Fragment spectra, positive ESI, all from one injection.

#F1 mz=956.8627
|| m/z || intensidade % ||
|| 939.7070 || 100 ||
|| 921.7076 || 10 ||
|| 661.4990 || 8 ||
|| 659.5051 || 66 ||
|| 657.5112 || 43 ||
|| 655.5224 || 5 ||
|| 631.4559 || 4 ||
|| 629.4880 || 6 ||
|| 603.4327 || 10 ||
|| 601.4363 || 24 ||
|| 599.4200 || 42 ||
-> Tentative composition C61H114NO6+. Much of the strong signal is not assigned to this ion. RT 1708 s.

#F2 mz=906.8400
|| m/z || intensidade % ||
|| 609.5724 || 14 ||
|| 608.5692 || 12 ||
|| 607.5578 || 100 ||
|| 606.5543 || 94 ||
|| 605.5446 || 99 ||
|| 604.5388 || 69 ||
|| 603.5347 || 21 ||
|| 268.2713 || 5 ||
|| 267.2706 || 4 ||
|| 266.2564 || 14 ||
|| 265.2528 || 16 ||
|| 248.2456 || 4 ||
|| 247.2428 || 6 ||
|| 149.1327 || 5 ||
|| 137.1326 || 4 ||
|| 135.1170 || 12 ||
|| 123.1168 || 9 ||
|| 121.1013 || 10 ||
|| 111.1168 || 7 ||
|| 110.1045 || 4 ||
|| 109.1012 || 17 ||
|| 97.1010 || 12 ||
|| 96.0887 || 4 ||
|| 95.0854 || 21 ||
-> Tentative composition C57H110NO6+. The selected precursor is its M+2 isotope peak. RT 1712 s.

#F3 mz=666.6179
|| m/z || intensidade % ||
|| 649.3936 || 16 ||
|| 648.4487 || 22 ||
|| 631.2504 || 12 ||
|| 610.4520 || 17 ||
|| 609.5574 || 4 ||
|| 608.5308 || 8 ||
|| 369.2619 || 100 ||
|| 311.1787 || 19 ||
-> Tentative composition C45H80NO2+. This scan alone may not settle the call. Much of the strong signal is not assigned to this ion. RT 1715 s.

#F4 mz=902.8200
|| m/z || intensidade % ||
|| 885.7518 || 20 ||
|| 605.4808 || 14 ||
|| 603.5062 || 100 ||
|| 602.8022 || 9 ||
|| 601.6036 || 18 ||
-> Tentative composition C57H108NO6+. Much of the strong signal is not assigned to this ion. RT 1716 s.

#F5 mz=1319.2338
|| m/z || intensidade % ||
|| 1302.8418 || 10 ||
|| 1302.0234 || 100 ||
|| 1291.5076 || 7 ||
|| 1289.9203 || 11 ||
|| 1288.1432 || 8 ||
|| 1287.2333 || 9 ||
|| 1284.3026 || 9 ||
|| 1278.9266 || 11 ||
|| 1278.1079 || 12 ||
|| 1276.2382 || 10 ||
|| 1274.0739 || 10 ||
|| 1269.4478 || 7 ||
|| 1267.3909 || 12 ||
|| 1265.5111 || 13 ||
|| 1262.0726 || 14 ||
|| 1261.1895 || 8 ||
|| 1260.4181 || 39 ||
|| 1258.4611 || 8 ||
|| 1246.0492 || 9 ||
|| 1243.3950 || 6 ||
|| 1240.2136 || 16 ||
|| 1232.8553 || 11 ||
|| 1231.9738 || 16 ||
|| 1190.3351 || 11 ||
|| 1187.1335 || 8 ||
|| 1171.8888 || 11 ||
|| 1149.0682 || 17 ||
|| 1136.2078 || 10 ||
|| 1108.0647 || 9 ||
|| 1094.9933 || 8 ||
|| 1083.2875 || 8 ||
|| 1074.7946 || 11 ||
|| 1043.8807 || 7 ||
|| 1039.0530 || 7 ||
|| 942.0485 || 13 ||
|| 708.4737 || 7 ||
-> Tentative composition C90H160NO4+. Another ion of the same compound would help confirm this. RT 1722 s.

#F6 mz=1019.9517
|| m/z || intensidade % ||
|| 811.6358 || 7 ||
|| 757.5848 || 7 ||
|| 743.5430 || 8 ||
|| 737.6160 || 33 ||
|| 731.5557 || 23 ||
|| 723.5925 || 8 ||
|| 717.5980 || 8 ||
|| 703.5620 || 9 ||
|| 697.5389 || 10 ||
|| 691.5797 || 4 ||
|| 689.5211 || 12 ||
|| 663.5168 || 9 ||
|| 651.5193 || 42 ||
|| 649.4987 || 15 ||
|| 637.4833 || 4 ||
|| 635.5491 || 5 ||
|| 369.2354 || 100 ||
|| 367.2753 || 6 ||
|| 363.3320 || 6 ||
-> Tentative composition C72H123O2+. This scan alone may not settle the call. Much of the strong signal is not assigned to this ion. RT 1724 s.

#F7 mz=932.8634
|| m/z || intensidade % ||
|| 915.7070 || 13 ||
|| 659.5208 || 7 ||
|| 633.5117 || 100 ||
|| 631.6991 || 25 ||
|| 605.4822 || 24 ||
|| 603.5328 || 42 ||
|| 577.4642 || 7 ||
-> Tentative composition C59H114NO6+. Much of the strong signal is not assigned to this ion. RT 1726 s.

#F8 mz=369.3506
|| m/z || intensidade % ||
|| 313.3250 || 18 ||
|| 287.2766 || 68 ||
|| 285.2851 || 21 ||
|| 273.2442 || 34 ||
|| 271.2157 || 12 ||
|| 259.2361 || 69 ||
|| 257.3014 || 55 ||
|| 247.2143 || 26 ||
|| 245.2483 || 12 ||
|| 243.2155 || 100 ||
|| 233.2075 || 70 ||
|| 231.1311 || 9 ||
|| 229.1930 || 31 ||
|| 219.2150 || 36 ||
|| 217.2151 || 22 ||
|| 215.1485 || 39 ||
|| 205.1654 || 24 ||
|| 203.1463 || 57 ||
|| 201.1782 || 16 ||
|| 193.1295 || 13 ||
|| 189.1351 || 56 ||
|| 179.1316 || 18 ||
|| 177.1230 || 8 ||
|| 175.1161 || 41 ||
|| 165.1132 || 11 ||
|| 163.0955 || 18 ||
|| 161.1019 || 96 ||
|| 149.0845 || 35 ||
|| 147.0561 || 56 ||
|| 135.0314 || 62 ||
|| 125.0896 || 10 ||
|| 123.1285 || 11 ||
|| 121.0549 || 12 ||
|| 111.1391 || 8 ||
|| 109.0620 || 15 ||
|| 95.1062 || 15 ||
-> Tentative composition C27H45+. This scan alone may not settle the call. Much of the strong signal is not assigned to this ion. RT 1730 s.

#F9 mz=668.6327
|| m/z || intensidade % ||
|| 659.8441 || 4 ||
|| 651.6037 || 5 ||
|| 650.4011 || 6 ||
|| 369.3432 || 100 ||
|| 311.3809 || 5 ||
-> Ion formula C45H82NO2+; adduct and structure open. This scan alone may not settle the call. Much of the strong signal is not assigned to this ion. RT 1730 s.

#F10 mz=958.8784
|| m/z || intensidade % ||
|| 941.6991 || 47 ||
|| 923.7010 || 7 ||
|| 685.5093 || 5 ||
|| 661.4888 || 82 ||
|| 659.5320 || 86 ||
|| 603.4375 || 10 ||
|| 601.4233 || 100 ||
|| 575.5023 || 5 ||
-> Tentative composition C61H116NO6+. Much of the strong signal is not assigned to this ion. RT 1732 s.

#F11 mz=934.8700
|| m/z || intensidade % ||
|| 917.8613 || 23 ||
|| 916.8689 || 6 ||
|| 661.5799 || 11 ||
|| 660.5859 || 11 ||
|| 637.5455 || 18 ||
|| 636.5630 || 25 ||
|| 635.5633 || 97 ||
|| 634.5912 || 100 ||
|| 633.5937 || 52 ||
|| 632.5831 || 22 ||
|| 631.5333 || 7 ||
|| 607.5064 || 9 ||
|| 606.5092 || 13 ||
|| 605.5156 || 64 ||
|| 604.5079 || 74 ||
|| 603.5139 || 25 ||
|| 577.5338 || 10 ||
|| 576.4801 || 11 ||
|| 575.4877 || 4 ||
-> Ion formula C59H114NO6+; adduct and structure open. The selected precursor is its M+2 isotope peak. Estimated probability 0.94. RT 1735 s.

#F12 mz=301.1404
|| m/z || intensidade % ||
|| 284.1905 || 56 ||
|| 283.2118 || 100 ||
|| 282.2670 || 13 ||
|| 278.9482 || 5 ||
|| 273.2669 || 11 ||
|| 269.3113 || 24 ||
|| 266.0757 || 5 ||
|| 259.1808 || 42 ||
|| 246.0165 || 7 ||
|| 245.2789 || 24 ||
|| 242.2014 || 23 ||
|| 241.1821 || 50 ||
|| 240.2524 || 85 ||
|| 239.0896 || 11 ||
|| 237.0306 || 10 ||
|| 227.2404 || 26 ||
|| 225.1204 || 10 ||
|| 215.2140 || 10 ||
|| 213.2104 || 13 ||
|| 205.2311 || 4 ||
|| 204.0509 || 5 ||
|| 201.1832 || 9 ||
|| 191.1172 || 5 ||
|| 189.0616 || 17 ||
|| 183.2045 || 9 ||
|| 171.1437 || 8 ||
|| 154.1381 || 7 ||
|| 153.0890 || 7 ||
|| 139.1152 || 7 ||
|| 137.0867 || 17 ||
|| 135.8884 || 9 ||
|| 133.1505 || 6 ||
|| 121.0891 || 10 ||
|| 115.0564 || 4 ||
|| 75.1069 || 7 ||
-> Tentative composition C16H22NaO4+. This scan alone may not settle the call. Much of the strong signal is not assigned to this ion. RT 1743 s.

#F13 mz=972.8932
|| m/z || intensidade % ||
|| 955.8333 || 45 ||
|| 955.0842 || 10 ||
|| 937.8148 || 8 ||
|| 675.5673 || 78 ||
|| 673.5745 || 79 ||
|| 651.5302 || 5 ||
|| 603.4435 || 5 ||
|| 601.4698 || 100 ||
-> Tentative composition C62H118NO6+. Much of the strong signal is not assigned to this ion. RT 1749 s.

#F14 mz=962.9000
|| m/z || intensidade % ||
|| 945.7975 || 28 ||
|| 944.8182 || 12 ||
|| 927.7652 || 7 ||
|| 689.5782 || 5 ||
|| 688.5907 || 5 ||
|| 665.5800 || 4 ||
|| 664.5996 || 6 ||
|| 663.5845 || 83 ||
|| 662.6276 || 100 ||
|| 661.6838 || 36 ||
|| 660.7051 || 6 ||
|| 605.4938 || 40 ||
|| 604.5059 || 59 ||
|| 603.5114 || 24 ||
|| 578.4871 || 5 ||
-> Ion formula C61H118NO6+; adduct and structure open. The selected precursor is its M+2 isotope peak. RT 1756 s.

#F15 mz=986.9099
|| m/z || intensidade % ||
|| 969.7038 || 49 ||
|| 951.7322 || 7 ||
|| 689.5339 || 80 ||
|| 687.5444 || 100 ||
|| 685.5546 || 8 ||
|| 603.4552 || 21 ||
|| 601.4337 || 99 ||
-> Tentative composition C63H120NO6+. Much of the strong signal is not assigned to this ion. RT 1759 s.

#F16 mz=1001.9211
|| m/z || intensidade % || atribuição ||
|| 985.8247 || 12 ||  ||
|| 984.8414 || 41 ||  ||
|| 983.8880 || 43 || C63H117NO6+• ||
|| 704.7909 || 7 ||  ||
|| 702.5808 || 100 || C44H78O6+• ||
|| 701.5156 || 41 ||  ||
|| 632.5929 || 4 ||  ||
|| 604.5388 || 40 ||  ||
|| 603.4778 || 31 ||  ||
-> Tentative composition C63H121N2O6+. Another ion of the same compound would help confirm this. Estimated probability 0.58. RT 1762 s.

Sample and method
Species: Homo sapiens
Acquired on: LTQ Velos ETD
This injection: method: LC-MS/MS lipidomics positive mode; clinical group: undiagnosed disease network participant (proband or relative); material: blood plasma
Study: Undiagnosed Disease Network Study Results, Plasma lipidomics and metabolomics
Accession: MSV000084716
